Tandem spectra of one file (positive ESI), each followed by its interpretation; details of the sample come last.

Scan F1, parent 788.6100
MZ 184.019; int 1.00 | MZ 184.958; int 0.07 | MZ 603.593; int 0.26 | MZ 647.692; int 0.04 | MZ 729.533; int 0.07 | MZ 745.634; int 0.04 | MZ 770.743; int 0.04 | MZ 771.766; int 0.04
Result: Tentative composition C44H87NO8P+. This scan alone may not settle the call. Some main peaks are unassigned, so the spectrum may be mixed. Elutes at 80.1 min.

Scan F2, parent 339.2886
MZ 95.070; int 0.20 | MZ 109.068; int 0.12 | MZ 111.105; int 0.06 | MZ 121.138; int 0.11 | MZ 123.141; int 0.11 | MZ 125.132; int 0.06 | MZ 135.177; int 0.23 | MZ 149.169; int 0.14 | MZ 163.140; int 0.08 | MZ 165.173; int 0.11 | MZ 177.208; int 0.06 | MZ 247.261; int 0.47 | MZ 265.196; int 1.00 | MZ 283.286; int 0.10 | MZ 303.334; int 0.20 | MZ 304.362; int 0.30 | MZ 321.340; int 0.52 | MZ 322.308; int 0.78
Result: Tentative composition C21H39O3+. This scan alone may not settle the call. Some main peaks are unassigned, so the spectrum may be mixed. Elutes at 80.3 min.

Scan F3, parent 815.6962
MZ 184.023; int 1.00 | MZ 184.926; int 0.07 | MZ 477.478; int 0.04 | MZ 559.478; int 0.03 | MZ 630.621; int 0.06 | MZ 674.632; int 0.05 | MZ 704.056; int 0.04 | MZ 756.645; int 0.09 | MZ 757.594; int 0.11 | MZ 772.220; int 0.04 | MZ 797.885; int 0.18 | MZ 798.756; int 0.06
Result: Tentative composition C47H96N2O6P+. This scan alone may not settle the call. Elutes at 80.4 min.

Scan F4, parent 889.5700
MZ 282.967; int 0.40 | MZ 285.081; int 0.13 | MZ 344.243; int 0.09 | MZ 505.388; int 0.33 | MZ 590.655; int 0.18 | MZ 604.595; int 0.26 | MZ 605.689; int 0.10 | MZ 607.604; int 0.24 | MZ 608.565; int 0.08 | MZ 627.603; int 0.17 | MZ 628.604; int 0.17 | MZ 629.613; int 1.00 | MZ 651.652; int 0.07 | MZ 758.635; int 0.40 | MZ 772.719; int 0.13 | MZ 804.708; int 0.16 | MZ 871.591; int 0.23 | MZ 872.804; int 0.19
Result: A weak lead: PI 38:4, C47H83O13P, [M+H]+. What was isolated is the M+2 isotope of that ion. Estimated probability 0.59. Elutes at 80.6 min.

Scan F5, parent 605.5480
MZ 135.099; int 0.04 | MZ 137.131; int 0.04 | MZ 149.108; int 0.09 | MZ 151.098; int 0.06; assignment C6H15O4+ | MZ 163.163; int 0.05 | MZ 165.164; int 0.05; assignment C12H21+ | MZ 247.195; int 0.20 | MZ 265.215; int 1.00; assignment C17H29O2+ | MZ 266.196; int 0.06 | MZ 267.252; int 0.34 | MZ 321.267; int 0.23 | MZ 325.370; int 0.04 | MZ 341.265; int 0.13; assignment C20H37O4+ | MZ 531.597; int 0.21 | MZ 532.676; int 0.04 | MZ 549.589; int 0.04 | MZ 587.279; int 0.08 | MZ 588.405; int 0.08
Result: C39H73O4+; most likely C39H74O5 as [M+H-H2O]+. No structure assigned. Likely class: Glycerolipids. This scan alone may not settle the call. Estimated probability 0.87. Elutes at 80.6 min.

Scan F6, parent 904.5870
MZ 231.287; int 0.09 | MZ 286.875; int 0.06 | MZ 299.001; int 0.05 | MZ 550.027; int 0.08 | MZ 577.613; int 0.47 | MZ 603.616; int 0.94 | MZ 604.679; int 0.24 | MZ 605.561; int 1.00 | MZ 607.657; int 0.14 | MZ 631.655; int 0.14 | MZ 662.663; int 0.06 | MZ 768.966; int 0.12 | MZ 774.137; int 0.05 | MZ 782.526; int 0.16 | MZ 819.542; int 0.36; assignment C43H80O12P+ (C4H7NO lost) | MZ 869.636; int 0.05 | MZ 886.806; int 0.10 | MZ 887.791; int 0.58
Result: Tentative composition C47H87NO13P+. Estimated probability 0.58. Elutes at 80.9 min.

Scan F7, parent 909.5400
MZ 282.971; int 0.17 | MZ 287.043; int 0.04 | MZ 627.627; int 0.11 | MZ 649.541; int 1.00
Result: Tentative composition C47H83NaO13P+. This scan alone may not settle the call. Estimated probability 0.70. Elutes at 81.0 min.

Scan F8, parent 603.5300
MZ 135.036; int 0.06 | MZ 149.073; int 0.08 | MZ 163.201; int 0.13 | MZ 263.323; int 0.14 | MZ 264.310; int 0.04 | MZ 265.215; int 1.00; assignment C17H29O2+ | MZ 266.254; int 0.06 | MZ 267.315; int 0.06 | MZ 291.287; int 0.04 | MZ 313.339; int 0.07 | MZ 319.273; int 0.13 | MZ 321.281; int 0.25; assignment C21H37O2+ | MZ 339.351; int 0.11 | MZ 341.344; int 0.37; assignment C22H45O2+ | MZ 529.592; int 0.18 | MZ 547.727; int 0.04 | MZ 585.589; int 0.12 | MZ 586.538; int 0.04
Result: Tentative composition C39H71O4+. This scan alone may not settle the call. Estimated probability 0.75. Elutes at 81.0 min.

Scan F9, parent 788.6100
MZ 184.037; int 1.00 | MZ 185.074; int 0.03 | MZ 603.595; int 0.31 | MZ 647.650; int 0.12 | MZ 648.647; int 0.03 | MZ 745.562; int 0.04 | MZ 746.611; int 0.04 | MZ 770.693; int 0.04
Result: Tentative composition C44H87NO8P+. This scan alone may not settle the call. Estimated probability 0.71. Elutes at 81.1 min.

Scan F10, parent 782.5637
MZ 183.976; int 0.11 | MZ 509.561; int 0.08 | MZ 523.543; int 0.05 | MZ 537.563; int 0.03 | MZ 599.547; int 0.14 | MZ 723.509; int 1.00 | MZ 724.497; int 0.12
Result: Tentative composition C44H81NO8P+. This scan alone may not settle the call. Some main peaks are unassigned, so the spectrum may be mixed. Elutes at 81.2 min.

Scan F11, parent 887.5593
MZ 282.965; int 0.76 | MZ 605.543; int 0.37 | MZ 627.584; int 1.00 | MZ 628.707; int 0.03 | MZ 645.624; int 0.06; assignment C43H81O3+ | MZ 772.998; int 0.03 | MZ 870.839; int 0.03
Result: A weak lead: PI 36:1, C45H85O13P, [M+Na]+. This scan alone may not settle the call. Estimated probability 0.67. Elutes at 81.3 min.

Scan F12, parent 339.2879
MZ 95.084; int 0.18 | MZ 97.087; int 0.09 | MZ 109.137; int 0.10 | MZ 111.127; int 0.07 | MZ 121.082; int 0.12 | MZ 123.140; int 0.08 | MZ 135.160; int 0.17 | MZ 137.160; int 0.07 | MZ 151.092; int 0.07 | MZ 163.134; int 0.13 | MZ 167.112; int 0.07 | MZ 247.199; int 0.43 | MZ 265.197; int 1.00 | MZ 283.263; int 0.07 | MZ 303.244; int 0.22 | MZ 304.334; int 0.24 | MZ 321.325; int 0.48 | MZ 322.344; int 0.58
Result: Composition C21H39O3+; not identified further. This scan alone may not settle the call. Some main peaks are unassigned, so the spectrum may be mixed. Elutes at 81.4 min.

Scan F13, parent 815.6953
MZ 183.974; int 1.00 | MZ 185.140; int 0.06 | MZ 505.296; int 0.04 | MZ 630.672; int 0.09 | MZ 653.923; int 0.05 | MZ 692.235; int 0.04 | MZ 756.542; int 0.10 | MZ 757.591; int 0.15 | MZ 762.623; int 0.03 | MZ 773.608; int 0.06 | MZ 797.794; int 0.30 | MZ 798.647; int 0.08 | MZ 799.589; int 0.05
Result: Tentative composition C47H96N2O6P+. This scan alone may not settle the call. Elutes at 81.4 min.

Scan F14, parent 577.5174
MZ 121.163; int 0.05 | MZ 123.139; int 0.07 | MZ 137.132; int 0.08; assignment C10H17+ | MZ 149.143; int 0.09 | MZ 151.112; int 0.05; assignment C10H15O+ | MZ 163.129; int 0.08 | MZ 165.172; int 0.07 | MZ 221.166; int 0.05 | MZ 237.194; int 0.09 | MZ 239.167; int 0.50 | MZ 247.219; int 0.22 | MZ 255.291; int 0.05 | MZ 265.215; int 1.00; assignment C17H29O2+ | MZ 313.391; int 0.06 | MZ 321.313; int 0.37; assignment C22H41O+ | MZ 503.552; int 0.22 | MZ 559.439; int 0.07 | MZ 569.061; int 0.11
Result: Tentative composition C37H69O4+. Estimated probability 0.63. Elutes at 81.5 min.

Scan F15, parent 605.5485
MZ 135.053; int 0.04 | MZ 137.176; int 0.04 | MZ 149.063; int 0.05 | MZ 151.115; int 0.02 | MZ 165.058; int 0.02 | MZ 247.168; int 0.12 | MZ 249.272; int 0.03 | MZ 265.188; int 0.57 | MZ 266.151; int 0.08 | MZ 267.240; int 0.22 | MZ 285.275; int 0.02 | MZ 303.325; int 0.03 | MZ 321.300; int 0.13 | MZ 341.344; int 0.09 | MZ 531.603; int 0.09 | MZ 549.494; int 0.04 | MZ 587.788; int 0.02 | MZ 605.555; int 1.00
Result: Tentative composition C39H73O4+. This scan alone may not settle the call. Elutes at 81.7 min.

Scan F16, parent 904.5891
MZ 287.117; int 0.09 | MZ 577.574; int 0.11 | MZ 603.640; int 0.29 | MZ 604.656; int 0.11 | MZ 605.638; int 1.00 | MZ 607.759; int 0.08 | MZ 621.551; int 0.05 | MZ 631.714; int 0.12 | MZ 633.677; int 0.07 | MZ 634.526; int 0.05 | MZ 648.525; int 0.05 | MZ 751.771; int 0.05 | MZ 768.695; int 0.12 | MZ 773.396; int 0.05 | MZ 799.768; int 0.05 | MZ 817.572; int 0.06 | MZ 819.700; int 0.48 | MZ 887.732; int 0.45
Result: Tentative composition C47H87NO13P+. Elutes at 81.9 min.

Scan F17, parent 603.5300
MZ 135.111; int 0.13 | MZ 149.126; int 0.06 | MZ 163.127; int 0.07 | MZ 177.196; int 0.06 | MZ 247.246; int 0.23 | MZ 263.145; int 0.13 | MZ 265.215; int 1.00; assignment C17H29O2+ | MZ 266.090; int 0.07 | MZ 319.298; int 0.18; assignment C22H39O+ | MZ 321.219; int 0.24 | MZ 339.379; int 0.16 | MZ 341.303; int 0.51; assignment C21H41O3+ | MZ 529.528; int 0.08; assignment C37H69O+ (C2H2O3 lost) | MZ 530.496; int 0.07 | MZ 547.604; int 0.07 | MZ 585.428; int 0.25 | MZ 586.601; int 0.11 | MZ 587.432; int 0.06
Result: Tentative composition C39H71O4+. Elutes at 82.1 min.

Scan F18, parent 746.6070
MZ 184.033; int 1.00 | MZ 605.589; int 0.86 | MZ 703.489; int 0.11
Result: Mass differences fit C2H8NO4P to 605.589. Candidate ion formulas, none certain: C42H85NO7P+ (72% of fragment height). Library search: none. Elutes at 82.1 min.

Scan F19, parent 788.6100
MZ 184.015; int 1.00; assignment C7H7NO3P+ | MZ 184.970; int 0.05 | MZ 603.651; int 0.25 | MZ 647.662; int 0.05 | MZ 729.574; int 0.05; assignment C42H82O7P+ (C2H5NO lost) | MZ 745.671; int 0.04 | MZ 771.592; int 0.08; assignment C44H84O8P+ (NH3 lost)
Result: A weak lead: PC 36:1, C44H86NO8P, [M+H]+. This scan alone may not settle the call. Estimated probability 0.67. Elutes at 82.2 min.

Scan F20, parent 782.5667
MZ 184.013; int 0.11 | MZ 509.507; int 0.06; assignment C37H65+ | MZ 523.449; int 0.05 | MZ 537.494; int 0.04 | MZ 599.505; int 0.17; assignment C39H67O4+ | MZ 641.694; int 0.03 | MZ 723.525; int 1.00; assignment C42H76O7P+ (C2H5NO lost) | MZ 724.543; int 0.11
Result: Tentative composition C44H81NO8P+. This scan alone may not settle the call. Estimated probability 0.80. Elutes at 82.3 min.

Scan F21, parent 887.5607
MZ 282.951; int 0.73; assignment C6H4O11P+ | MZ 287.337; int 0.03 | MZ 341.349; int 0.04 | MZ 343.276; int 0.04 | MZ 443.333; int 0.03 | MZ 605.632; int 0.37 | MZ 606.609; int 0.04 | MZ 627.536; int 1.00; assignment C41H71O4+ | MZ 645.635; int 0.03
Result: A weak lead: PI 38:4, C47H83O13P, [M+H]+. Estimated probability 0.65. Elutes at 82.4 min.

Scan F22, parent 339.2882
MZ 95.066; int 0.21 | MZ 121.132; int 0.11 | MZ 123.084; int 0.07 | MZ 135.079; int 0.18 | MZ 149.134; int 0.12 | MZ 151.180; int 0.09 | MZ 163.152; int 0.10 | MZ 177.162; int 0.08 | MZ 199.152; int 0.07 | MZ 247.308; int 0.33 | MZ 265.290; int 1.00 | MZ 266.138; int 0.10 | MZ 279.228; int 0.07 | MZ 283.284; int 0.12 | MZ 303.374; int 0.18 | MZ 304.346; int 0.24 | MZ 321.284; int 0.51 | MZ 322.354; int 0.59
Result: Tentative composition C21H39O3+. Some main peaks are unassigned, so the spectrum may be mixed. Elutes at 82.5 min.

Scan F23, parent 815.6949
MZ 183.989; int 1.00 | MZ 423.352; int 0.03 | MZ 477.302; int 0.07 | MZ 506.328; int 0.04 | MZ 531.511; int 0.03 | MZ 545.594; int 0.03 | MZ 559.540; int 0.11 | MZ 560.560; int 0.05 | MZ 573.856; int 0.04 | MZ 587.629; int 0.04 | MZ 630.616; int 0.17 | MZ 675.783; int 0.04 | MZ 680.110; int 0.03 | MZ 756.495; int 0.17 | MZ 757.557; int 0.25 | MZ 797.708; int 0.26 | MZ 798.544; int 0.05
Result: Tentative composition C47H96N2O6P+. This scan alone may not settle the call. Elutes at 82.5 min.

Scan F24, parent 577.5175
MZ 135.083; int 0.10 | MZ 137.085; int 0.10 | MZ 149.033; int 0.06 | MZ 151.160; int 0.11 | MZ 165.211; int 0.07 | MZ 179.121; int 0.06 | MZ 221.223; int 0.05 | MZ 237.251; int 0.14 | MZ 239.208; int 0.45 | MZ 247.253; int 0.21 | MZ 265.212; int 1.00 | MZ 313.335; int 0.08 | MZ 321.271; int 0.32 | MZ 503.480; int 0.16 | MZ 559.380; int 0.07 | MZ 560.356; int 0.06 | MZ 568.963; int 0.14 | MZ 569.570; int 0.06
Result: Tentative composition C37H69O4+. This scan alone may not settle the call. Some main peaks are unassigned, so the spectrum may be mixed. Elutes at 82.6 min.

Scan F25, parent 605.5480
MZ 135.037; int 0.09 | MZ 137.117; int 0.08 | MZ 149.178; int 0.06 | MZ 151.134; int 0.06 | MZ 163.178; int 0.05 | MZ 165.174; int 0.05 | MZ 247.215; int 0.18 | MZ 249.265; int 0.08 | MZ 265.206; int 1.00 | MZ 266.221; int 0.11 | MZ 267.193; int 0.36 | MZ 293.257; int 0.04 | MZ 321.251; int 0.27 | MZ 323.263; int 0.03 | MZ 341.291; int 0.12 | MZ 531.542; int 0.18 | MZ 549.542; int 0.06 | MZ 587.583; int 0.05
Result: Tentative composition C39H73O4+. This scan alone may not settle the call. Elutes at 82.8 min.

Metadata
Sample origin: Homo sapiens
Mass spectrometer: LTQ Orbitrap Velos
Preparation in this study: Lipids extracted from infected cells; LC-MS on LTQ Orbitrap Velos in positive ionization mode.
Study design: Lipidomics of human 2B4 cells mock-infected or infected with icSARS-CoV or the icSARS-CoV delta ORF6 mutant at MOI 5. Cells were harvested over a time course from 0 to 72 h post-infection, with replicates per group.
Sample: material: cells; treatment: mock infection; dose: MOI 5; method: lipidomics, positive ionization, LTQ Orbitrap Velos; time: 60 h post-infection; strain: 2B4
Dataset: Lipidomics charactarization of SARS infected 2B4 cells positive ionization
